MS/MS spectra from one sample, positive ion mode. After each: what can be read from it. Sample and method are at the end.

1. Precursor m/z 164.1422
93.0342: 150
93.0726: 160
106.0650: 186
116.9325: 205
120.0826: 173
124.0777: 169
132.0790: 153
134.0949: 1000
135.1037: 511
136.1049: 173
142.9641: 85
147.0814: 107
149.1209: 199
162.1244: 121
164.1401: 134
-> Best ion formula, uncertain: C11H18N+. (p = 0.76). Elutes at 7.2 min.

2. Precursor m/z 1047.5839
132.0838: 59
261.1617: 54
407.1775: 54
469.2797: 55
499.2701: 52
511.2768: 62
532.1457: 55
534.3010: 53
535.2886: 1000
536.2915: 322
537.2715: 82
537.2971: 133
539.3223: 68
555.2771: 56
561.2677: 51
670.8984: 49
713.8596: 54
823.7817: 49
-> Best ion formula, uncertain: C54H88NaO18+. Some main peaks are unassigned, so the spectrum may be mixed. Elutes at 5.8 min.

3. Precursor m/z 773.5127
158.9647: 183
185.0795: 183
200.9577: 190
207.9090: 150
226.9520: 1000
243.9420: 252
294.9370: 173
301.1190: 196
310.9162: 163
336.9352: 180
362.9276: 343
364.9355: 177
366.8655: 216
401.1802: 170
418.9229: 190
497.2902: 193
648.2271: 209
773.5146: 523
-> Best ion formula, uncertain: C43H75NaO8P+. Another ion of the same compound would help confirm this. Some main peaks are unassigned, so the spectrum may be mixed. Elutes at 10.0 min.

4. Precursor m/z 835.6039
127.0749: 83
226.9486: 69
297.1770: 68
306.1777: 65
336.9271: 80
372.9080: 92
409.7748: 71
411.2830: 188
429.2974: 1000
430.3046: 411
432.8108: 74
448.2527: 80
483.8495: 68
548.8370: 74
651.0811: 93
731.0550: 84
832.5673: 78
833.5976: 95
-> Best ion formula, uncertain: C47H84N2O8P+. Another ion of the same compound would help confirm this. (p = 0.56). Elutes at 8.3 min.

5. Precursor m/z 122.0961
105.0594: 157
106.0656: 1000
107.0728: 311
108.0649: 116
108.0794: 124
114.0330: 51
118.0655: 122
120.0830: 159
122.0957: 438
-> [M+H]+ of C8H11N; best candidate, uncertain: N,N-Dimethylaniline, CN(C)c1ccccc1. Likely class: Pyridines and derivatives. (p = 0.57). Elutes at 13.1 min.
Ranked candidates for C8H11N [M+H]+: N,N-Dimethylaniline, CN(C)c1ccccc1, p=57% | 2,4,6-Trimethylpyridine, Cc1cc(C)nc(C)c1, p=5% | none of these, p=38%

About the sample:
Source: Acropora yongei
MS platform: maXis
This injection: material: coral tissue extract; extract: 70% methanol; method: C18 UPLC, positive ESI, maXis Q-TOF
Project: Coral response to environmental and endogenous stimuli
